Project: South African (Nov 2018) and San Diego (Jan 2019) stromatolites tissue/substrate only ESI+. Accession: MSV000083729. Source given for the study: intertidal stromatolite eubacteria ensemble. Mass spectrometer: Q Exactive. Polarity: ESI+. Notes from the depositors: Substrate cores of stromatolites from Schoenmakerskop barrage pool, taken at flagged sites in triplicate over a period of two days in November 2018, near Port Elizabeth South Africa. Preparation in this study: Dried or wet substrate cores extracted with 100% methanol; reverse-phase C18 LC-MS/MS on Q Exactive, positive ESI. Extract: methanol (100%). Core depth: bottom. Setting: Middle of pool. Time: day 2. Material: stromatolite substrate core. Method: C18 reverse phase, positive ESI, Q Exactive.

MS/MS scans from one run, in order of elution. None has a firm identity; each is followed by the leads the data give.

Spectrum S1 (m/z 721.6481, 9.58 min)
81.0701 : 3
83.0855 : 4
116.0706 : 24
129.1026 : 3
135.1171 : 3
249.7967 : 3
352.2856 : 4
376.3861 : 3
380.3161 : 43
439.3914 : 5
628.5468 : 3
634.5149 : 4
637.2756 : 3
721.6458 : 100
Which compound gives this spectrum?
By mass alone: 135.1171 C10H15+, 129.1026 C6H13N2O+, 116.0706 C5H10NO2+, 83.0855 C6H11+, 81.0701 C6H9+.

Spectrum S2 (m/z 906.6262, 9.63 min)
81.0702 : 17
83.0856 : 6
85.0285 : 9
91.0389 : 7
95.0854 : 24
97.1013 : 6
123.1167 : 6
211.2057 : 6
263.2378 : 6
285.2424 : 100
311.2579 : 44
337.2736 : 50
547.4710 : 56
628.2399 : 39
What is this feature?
By mass alone: 123.1167 C9H15+, 97.1013 C7H13+, 95.0854 C7H11+, 91.0389 C3H7O3+, 85.0285 C4H5O2+, 83.0856 C6H11+, 81.0702 C6H9+.

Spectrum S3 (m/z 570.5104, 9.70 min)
84.0447 : 9 (C4H6NO+)
95.0855 : 6 (C7H11+)
98.0596 : 4 (C5H8NO+)
102.0550 : 6 (C4H8NO2+)
110.0600 : 9 (C6H8NO+)
114.0550 : 8 (C5H8NO2+)
121.1010 : 4
132.0655 : 6 (C5H10NO3+)
256.2640 : 8 (C16H34NO+)
278.2476 : 27 (C18H32NO+)
296.2583 : 100 (C18H34NO2+)
314.2693 : 12 (C18H36NO3+)
534.4889 : 33 (C34H64NO3+ loss of 2 H2O)
552.4981 : 28 (C34H66NO4+ loss of H2O)
Identity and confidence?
A weak lead: Cer 34:1;O4, C34H67NO5, [M+H]+. Estimated probability 0.82.

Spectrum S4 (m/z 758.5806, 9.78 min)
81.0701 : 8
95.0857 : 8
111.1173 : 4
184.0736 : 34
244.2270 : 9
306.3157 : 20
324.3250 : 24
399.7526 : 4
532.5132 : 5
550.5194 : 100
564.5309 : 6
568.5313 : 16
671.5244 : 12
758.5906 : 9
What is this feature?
By mass alone: 95.0857 C7H11+, 81.0701 C6H9+.

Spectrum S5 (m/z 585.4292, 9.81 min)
81.0701 : 6 (C6H9+)
95.0855 : 7 (C7H11+)
109.1012 : 100 (C8H13+)
119.0855 : 7 (C9H11+)
121.1013 : 7 (C9H13+)
127.1112 : 10 (C8H15O+)
133.1013 : 5 (C10H13+)
135.0807 : 7 (C9H11O+)
145.1006 : 6 (C11H13+)
149.0961 : 6 (C10H13O+)
169.1013 : 5 (C13H13+)
205.1585 : 32 (C14H21O+)
221.1540 : 7 (C14H21O2+)
585.4244 : 5 (C40H57O3+ precursor)
Best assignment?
C40H57O3+; most likely C40H56O3 as [M+H]+. No structure assigned. Likely class: Prenol lipids. Estimated probability 0.90.
Chance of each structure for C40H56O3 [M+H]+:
- 0.08 CC(=O)CCCC(C)(C)C(=O)C=CC(C)=CC=CC(C)=CC=CC=C(C)C=CC=C(C)C=CC12OC1(C)CCCC2(C)C
- 0.07 CC(C#CC1=C(C)CC(O)CC1(C)C)=CCCC(C)=CC=CC=C(C)C=CC=C(C)C=CC12OC1(C)CC(O)CC2(C)C
- 0.05 capsanthin, CC(C=CC=C(C)C=CC(=O)C1(C)CC(O)CC1(C)C)=CC=CC=C(C)C=CC=C(C)C=CC1=C(C)CC(O)CC1(C)C
- 0.80 something else

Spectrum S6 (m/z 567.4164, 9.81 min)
81.0698 : 12 (C6H9+)
95.0854 : 18 (C7H11+)
105.0698 : 18 (C8H9+)
107.0854 : 13 (C8H11+)
109.1013 : 19 (C8H13+)
119.0857 : 32 (C9H11+)
133.0648 : 100 (C9H9O+)
133.1014 : 21 (C10H13+)
145.1011 : 15 (C11H13+)
157.1013 : 22 (C12H13+)
159.1170 : 14 (C12H15+)
185.1327 : 16 (C14H17+)
203.1426 : 37 (C14H19O+)
209.1324 : 13 (C16H17+)
What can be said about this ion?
[M+H]+ of C40H54O2; a weak lead is 4'-hydroxyechinenone, CC(C=CC=C(C)C=CC1=C(C)C(=O)CCC1(C)C)=CC=CC=C(C)C=CC=C(C)C=CC1=C(C)C(O)CCC1(C)C or something close to it. Likely class: Prenol lipids. Estimated probability 0.51.
Chance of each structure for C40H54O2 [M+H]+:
- 0.17 3'-Hydroxyechinenone, CC(C=CC=C(C)C=CC1=C(C)CC(O)CC1(C)C)=CC=CC=C(C)C=CC=C(C)C=CC1=C(C)C(=O)CCC1(C)C
- 0.10 4'-hydroxyechinenone, CC(C=CC=C(C)C=CC1=C(C)C(=O)CCC1(C)C)=CC=CC=C(C)C=CC=C(C)C=CC1=C(C)C(O)CCC1(C)C
- 0.04 CC(C=CC=C(C)C=CC1=C(C)C(=O)CCC1(C)C)=CC=CC=C(C)C=CC=C(C)C=CC1=C(C)CCC(O)C1(C)C
- 0.69 something else

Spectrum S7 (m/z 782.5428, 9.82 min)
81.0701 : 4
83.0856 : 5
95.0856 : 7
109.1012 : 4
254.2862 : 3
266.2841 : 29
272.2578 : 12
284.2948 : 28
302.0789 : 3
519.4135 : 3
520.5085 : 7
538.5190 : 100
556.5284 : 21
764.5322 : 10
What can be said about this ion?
Neutral losses: H2O to 764.5322. By mass alone: 95.0856 C7H11+.

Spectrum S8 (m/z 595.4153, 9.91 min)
93.0700 : 30 (C7H9+)
105.0698 : 28 (C8H9+)
107.0857 : 28 (C8H11+)
109.1013 : 28 (C8H13+)
119.0857 : 61 (C9H11+)
133.0649 : 100 (C9H9O+)
133.1013 : 28 (C10H13+)
145.1013 : 46 (C11H13+)
147.1167 : 29 (C11H15+)
157.1014 : 32 (C12H13+)
185.1327 : 25 (C14H17+)
197.1326 : 26 (C15H17+)
203.1432 : 48 (C14H19O+)
209.1325 : 26 (C16H17+)
Which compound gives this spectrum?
Best ion formula, uncertain: C41H55O3+. Estimated probability 0.58.

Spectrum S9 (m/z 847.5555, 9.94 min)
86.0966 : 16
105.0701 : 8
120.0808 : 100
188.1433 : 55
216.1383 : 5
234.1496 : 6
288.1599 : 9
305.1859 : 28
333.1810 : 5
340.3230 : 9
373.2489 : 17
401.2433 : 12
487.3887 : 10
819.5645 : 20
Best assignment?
By mass alone: 120.0808 C8H10N+, 105.0701 C8H9+, 86.0966 C5H12N+. Often a marker: 120.0808 (phenylalanine immonium), 86.0966 (leucine or isoleucine immonium); isomers are possible.

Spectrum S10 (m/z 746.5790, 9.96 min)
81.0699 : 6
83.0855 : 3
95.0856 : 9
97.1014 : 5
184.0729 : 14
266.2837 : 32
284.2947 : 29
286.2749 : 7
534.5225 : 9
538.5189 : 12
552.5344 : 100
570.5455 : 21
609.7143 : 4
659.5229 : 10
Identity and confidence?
Neutral losses: C6H8O6 to 570.5455. Tentative formulas, best first: C41H80NO10+ (score 0.67, explains 93%). The first would be C41H79NO10 as [M+H]+. Assuming C41H80NO10+: fragments: 570.5455 C35H72NO4+, 552.5344 C35H70NO3+, 538.5189 C34H68NO3+, 534.5225 C35H68NO2+, 286.2749 C17H36NO2+, 284.2947 C18H38NO+, 266.2837 C18H36N+, 97.1014 C7H13+, 95.0856 C7H11+, 81.0699 C6H9+.

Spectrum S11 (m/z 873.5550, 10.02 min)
415.2424 : 5 (C32H31+)
461.2019 : 5 (C34H25N2+)
462.1992 : 7
507.2463 : 6
535.2329 : 100 (C32H31N4O4+)
594.2518 : 15
595.2549 : 71 (C34H35N4O6+)
873.5547 : 27 (C54H73N4O6+ precursor)
What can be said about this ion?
C54H73N4O6+; most likely C54H72N4O6 as [M+H]+. No structure assigned. Likely class: Tetrapyrroles and derivatives. Estimated probability 0.83.
Chance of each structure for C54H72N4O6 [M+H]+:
- 0.30 CCC1=C(C)c2cc3[nH]c(cc4nc(c5c6[nH]c(cc1n2)c(C)c6C(=O)C5C(=O)OC)C(CCC(=O)OCC=C(C)CCCC(C)CCCC(C)CCCC(C)C)C4C)c(C)c3C=O
- 0.05 C=CC1=C(C)C2=NC1=CC1=NC(=CC3=C(C)C4=C(O)C(O)(C(=O)OC)C(=C5NC(=C2)CC5CCC(=O)OCC=C(C)CCCC(C)CCCC(C)CCCC(C)C)C4=N3)C(CC)=C1C
- 0.65 something else

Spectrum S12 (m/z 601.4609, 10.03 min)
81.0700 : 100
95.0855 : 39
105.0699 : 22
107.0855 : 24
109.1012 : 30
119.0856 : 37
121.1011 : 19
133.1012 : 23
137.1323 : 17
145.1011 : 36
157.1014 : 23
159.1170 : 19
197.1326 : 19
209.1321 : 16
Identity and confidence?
Tentative formulas, best first: C41H61O3+ (score 0.77, explains 100%); C33H65N2O5S+ (score 0.11, explains 100%); C34H66O6P+ (score 0.10, explains 100%). The first would be C41H60O3 as [M+H]+. Assuming C41H61O3+: assigned ions: 209.1321 C16H17+, 197.1326 C15H17+, 159.1170 C12H15+, 157.1014 C12H13+, 145.1011 C11H13+, 137.1323 C10H17+, 133.1012 C10H13+, 121.1011 C9H13+, 119.0856 C9H11+, 109.1012 C8H13+, 107.0855 C8H11+, 105.0699 C8H9+, 95.0855 C7H11+, 81.0700 C6H9+.

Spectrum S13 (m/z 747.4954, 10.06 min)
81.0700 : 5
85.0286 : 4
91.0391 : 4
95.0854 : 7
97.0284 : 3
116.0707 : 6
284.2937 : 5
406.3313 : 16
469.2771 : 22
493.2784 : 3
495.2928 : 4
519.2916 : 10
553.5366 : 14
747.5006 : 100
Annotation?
By mass alone: 116.0707 C5H10NO2+, 97.0284 C5H5O2+, 95.0854 C7H11+, 91.0391 C3H7O3+, 85.0286 C4H5O2+, 81.0700 C6H9+.

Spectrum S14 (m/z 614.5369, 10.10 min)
84.0444 : 22 (C4H6NO+)
93.0698 : 12 (C7H9+)
95.0855 : 15 (C7H11+)
97.1012 : 12 (C7H13+)
102.0550 : 20 (C4H8NO2+)
110.0602 : 24 (C6H8NO+)
112.0759 : 14 (C6H10NO+)
114.0550 : 27 (C5H8NO2+)
278.2482 : 30 (C18H32NO+)
296.2581 : 100 (C18H34NO2+)
306.2788 : 27 (C20H36NO+)
324.2900 : 80 (C20H38NO2+)
578.5142 : 61 (C36H68NO4+ loss of 2 H2O)
596.5251 : 44 (C36H70NO5+ loss of H2O)
Identity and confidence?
A weak lead: Cer 36:1;O5, C36H71NO6, [M+H]+. Estimated probability 0.81.

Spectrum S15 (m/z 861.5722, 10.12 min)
86.0965 : 16 (C5H12N+)
105.0700 : 8 (C8H9+)
120.0808 : 100 (C8H10N+)
188.1433 : 59 (C13H18N+)
234.1131 : 6 (C13H16NO3+)
234.1489 : 9 (C14H20NO2+)
302.1751 : 10 (C18H24NO3+)
319.2018 : 27 (C18H27N2O3+)
340.3216 : 9 (C21H42NO2+)
347.1957 : 6 (C19H27N2O4+)
387.2645 : 11 (C23H35N2O3+)
415.2589 : 10 (C24H35N2O4+)
487.3893 : 15 (C30H51N2O3+)
833.5781 : 23 (C49H77N4O7+ loss of CO)
What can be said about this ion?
C50H77N4O8+; most likely C50H76N4O8 as [M+H]+. No structure assigned. Likely class: Peptidomimetics. Estimated probability 0.82.

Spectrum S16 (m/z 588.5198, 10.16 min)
81.0701 : 64 (C6H9+)
83.0857 : 35 (C6H11+)
89.0598 : 100
95.0856 : 62 (C7H11+)
97.1012 : 43 (C7H13+)
109.1012 : 43 (C8H13+)
111.1168 : 24 (C8H15+)
123.1168 : 25 (C9H15+)
135.1168 : 38 (C10H15+)
145.0859 : 42 (C7H13O3+)
149.1325 : 29 (C11H17+)
195.1227 : 34 (C8H19O5+)
359.3675 : 52
377.3779 : 95
Identity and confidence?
C34H70NO6+; most likely C34H66O6 as [M+NH4]+. No structure assigned. Likely class: Glycerolipids. Estimated probability 0.87.

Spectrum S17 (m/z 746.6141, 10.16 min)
81.0700 : 11 (C6H9+)
89.0598 : 59
95.0855 : 20 (C7H11+)
109.1015 : 10 (C8H13+)
143.0707 : 14 (C7H11O3+)
145.0861 : 36 (C7H13O3+)
177.1123 : 32
195.1241 : 9
283.1751 : 100 (C12H27O7+)
447.4205 : 31
460.3999 : 15 (C26H54NO5+)
552.5358 : 10 (C35H70NO3+ loss of C7H14O6)
659.5215 : 24
746.6203 : 22 (C42H84NO9+ precursor)
Best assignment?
Best ion formula, uncertain: C42H84NO9+. Estimated probability 0.63.

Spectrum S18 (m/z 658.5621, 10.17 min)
81.0701 : 24 (C6H9+)
83.0857 : 12 (C6H11+)
89.0598 : 44
95.0855 : 33 (C7H11+)
97.1013 : 10 (C7H13+)
109.1012 : 21 (C8H13+)
121.1011 : 11 (C9H13+)
123.1164 : 13 (C9H15+)
145.0860 : 16 (C7H13O3+)
177.1122 : 35
195.1227 : 35 (C8H19O5+)
411.3972 : 13
429.4102 : 20
447.4199 : 100
Annotation?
C38H76NO7+; most likely C38H72O7 as [M+NH4]+. No structure assigned. Estimated probability 0.74.

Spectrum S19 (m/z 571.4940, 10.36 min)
81.0700 : 77 (C6H9+)
83.0856 : 36 (C6H11+)
89.0597 : 100
95.0855 : 69 (C7H11+)
97.1011 : 35 (C7H13+)
109.1011 : 46 (C8H13+)
111.1165 : 20 (C8H15+)
121.1011 : 21 (C9H13+)
123.1168 : 19 (C9H15+)
135.1168 : 32 (C10H15+)
145.0855 : 29 (C7H13O3+)
149.1326 : 24 (C11H17+)
359.3665 : 40
377.3766 : 39 (C26H49O+ loss of C8H18O5)
What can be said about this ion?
Best ion formula, uncertain: C34H67O6+. Another ion of the same compound would help confirm this. Estimated probability 0.78.

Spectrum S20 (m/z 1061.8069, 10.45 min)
77.0057 : 5 (C2H5OS+)
83.0856 : 4
85.1013 : 12 (C6H13+)
97.1012 : 8 (C7H13+)
105.0005 : 100 (C3H5O2S+)
111.1168 : 7 (C8H15+)
123.0109 : 8 (C3H7O3S+)
273.1882 : 5 (C15H29O2S+)
291.1985 : 4 (C15H31O3S+)
345.2095 : 11 (C18H33O4S+)
531.4070 : 11
Which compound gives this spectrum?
Best ion formula, uncertain: C60H117O10S2+. Estimated probability 0.58.
Chance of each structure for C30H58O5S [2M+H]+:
- 0.30 Didodecyl 3,3'-sulphinylbispropionate, CCCCCCCCCCCCOC(=O)CC[S+]([O-])CCC(=O)OCCCCCCCCCCCC
- 0.70 something else

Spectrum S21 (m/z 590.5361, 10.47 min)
81.0700 : 60 (C6H9+)
83.0856 : 67 (C6H11+)
89.0597 : 100
95.0855 : 98 (C7H11+)
97.1011 : 68 (C7H13+)
109.1011 : 83 (C8H13+)
111.1169 : 28 (C8H15+)
123.1166 : 32 (C9H15+)
137.1325 : 18 (C10H17+)
145.0859 : 33 (C7H13O3+)
177.1119 : 20
195.1226 : 28 (C8H19O5+)
361.3826 : 29
379.3933 : 78
Identity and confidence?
Best ion formula, uncertain: C34H72NO6+. Another ion of the same compound would help confirm this. Estimated probability 0.79.

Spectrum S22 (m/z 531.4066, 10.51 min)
77.0057 : 4
83.0856 : 4
85.1012 : 13 (C6H13+)
97.1011 : 7 (C7H13+)
105.0005 : 100 (C3H5O2S+)
111.1166 : 8 (C8H15+)
123.0109 : 5 (C3H7O3S+)
191.1040 : 69
209.1150 : 7
253.1045 : 13
273.1880 : 3
307.2262 : 2
345.2087 : 8 (C18H33O4S+ loss of C12H26O)
531.3991 : 6
Best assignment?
[M+H]+ of C30H58O5S; a weak lead is CCCCCCCCCCCCOC(=O)CCSCCC(=O)OCCCCCCC(O)CCCCC or something close to it. A better scan would help confirm this. Estimated probability 0.60.
Chance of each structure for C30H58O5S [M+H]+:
- 0.15 Didodecyl 3,3'-sulphinylbispropionate, CCCCCCCCCCCCOC(=O)CC[S+]([O-])CCC(=O)OCCCCCCCCCCCC
- 0.05 CCCCCCCCCCCCOC(=O)CCSCCC(=O)OCCCCCCCCCCCCO (in silico)
- 0.03 CCCCCCCCCCCCOC(=O)CCSCC(O)C(=O)OCCCCCCCCCCCC
- 0.03 CCCCCCCCCCCCOC(=O)CCSCCC(=O)OCCCCCCC(O)CCCCC
- 0.74 something else

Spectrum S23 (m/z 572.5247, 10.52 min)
81.0701 : 6 (C6H9+)
83.0859 : 6 (C6H11+)
86.0602 : 9 (C4H8NO+)
252.2687 : 13 (C17H34N+)
264.2690 : 43 (C18H34N+)
265.2530 : 20 (C18H33O+)
270.2789 : 12 (C17H36NO+)
272.2570 : 9
282.2788 : 100 (C18H36NO+)
294.1385 : 6
300.2897 : 22 (C18H38NO2+)
316.1960 : 8
536.5041 : 17 (C34H66NO3+ loss of 2 H2O)
554.5131 : 82 (C34H68NO4+ loss of H2O)
What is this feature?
A weak lead: Cer 34:0;O4, C34H69NO5, [M+H]+. Estimated probability 0.50.

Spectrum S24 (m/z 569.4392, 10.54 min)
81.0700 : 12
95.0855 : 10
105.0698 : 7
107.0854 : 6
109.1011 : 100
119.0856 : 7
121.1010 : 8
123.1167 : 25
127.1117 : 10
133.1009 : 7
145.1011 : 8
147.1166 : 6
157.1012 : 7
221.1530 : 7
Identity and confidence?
By mass alone: 157.1012 C12H13+, 147.1166 C11H15+, 145.1011 C11H13+, 133.1009 C10H13+, 127.1117 C8H15O+, 123.1167 C9H15+, 121.1010 C9H13+, 119.0856 C9H11+, 109.1011 C8H13+, 107.0854 C8H11+, 105.0698 C8H9+, 95.0855 C7H11+, 81.0700 C6H9+. Tentative formulas, best first: C33H61O7+ (score 0.36, explains 100%).

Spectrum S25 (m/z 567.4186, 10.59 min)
81.0699 : 35 (C6H9+)
95.0854 : 44 (C7H11+)
109.1012 : 35 (C8H13+)
119.0856 : 72 (C9H11+)
133.0648 : 100 (C9H9O+)
133.1011 : 58 (C10H13+)
145.1010 : 39 (C11H13+)
147.1166 : 47 (C11H15+)
157.1011 : 42 (C12H13+)
165.1272 : 59 (C11H17O+)
191.1431 : 36 (C13H19O+)
203.1427 : 48 (C14H19O+)
205.1587 : 60 (C14H21O+)
349.2535 : 35 (C25H33O+)
Annotation?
[M+H]+ of C40H54O2; a weak lead is 4'-hydroxyechinenone, CC(C=CC=C(C)C=CC1=C(C)C(=O)CCC1(C)C)=CC=CC=C(C)C=CC=C(C)C=CC1=C(C)C(O)CCC1(C)C or something close to it. Likely class: Prenol lipids. Estimated probability 0.50.
Chance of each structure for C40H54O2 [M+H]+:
- 0.17 3'-Hydroxyechinenone, CC(C=CC=C(C)C=CC1=C(C)CC(O)CC1(C)C)=CC=CC=C(C)C=CC=C(C)C=CC1=C(C)C(=O)CCC1(C)C
- 0.10 4'-hydroxyechinenone, CC(C=CC=C(C)C=CC1=C(C)C(=O)CCC1(C)C)=CC=CC=C(C)C=CC=C(C)C=CC1=C(C)C(O)CCC1(C)C
- 0.04 CC(C=CC=C(C)C=CC1=C(C)C(=O)CCC1(C)C)=CC=CC=C(C)C=CC=C(C)C=CC1=C(C)CCC(O)C1(C)C
- 0.69 something else

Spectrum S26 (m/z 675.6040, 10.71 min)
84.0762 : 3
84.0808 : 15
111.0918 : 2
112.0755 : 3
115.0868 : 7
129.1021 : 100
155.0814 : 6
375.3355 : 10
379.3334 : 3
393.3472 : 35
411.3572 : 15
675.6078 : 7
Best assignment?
Tentative formulas, best first: C42H79N2O4+ (score 0.73, explains 84%). Assuming C42H79N2O4+: fragment formulas: 411.3572 C24H47N2O3+, 393.3472 C24H45N2O2+, 375.3355 C24H43N2O+, 155.0814 C7H11N2O2+, 129.1021 C6H13N2O+, 115.0868 C5H11N2O+, 84.0808 C5H10N+.

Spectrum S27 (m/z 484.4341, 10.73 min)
81.0702 : 6 (C6H9+)
83.0856 : 60 (C6H11+)
85.1013 : 32 (C6H13+)
97.1012 : 100 (C7H13+)
108.9238 : 5
111.1168 : 61 (C8H15+)
125.1324 : 26 (C9H17+)
377.4593 : 7
Annotation?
Best ion formula, uncertain: C29H58NO4+. Estimated probability 0.50.

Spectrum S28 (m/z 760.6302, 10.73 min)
81.0701 : 29 (C6H9+)
83.0856 : 12 (C6H11+)
89.0597 : 49
95.0855 : 39 (C7H11+)
97.1010 : 13 (C7H13+)
103.0753 : 100 (C5H11O2+)
109.1012 : 24 (C8H13+)
145.0859 : 29 (C7H13O3+)
159.1020 : 17 (C8H15O3+)
177.1122 : 23
191.1276 : 21 (C9H19O4+)
297.1906 : 94 (C13H29O7+)
429.4098 : 15
447.4194 : 63
Annotation?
Best ion formula, uncertain: C43H86NO9+. Estimated probability 0.63.

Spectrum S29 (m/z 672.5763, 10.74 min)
81.0701 : 25 (C6H9+)
83.0858 : 16 (C6H11+)
89.0597 : 31
95.0855 : 42 (C7H11+)
103.0755 : 63 (C5H11O2+)
109.1012 : 22 (C8H13+)
123.1166 : 12 (C9H15+)
135.1165 : 12 (C10H15+)
145.0861 : 13 (C7H13O3+)
149.1326 : 12 (C11H17+)
209.1382 : 81 (C9H21O5+)
429.4109 : 22
447.4187 : 100
509.4928 : 15 (C33H65O3+ loss of C6H13NO4)
What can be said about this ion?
Best ion formula, uncertain: C39H78NO7+. Estimated probability 0.78.
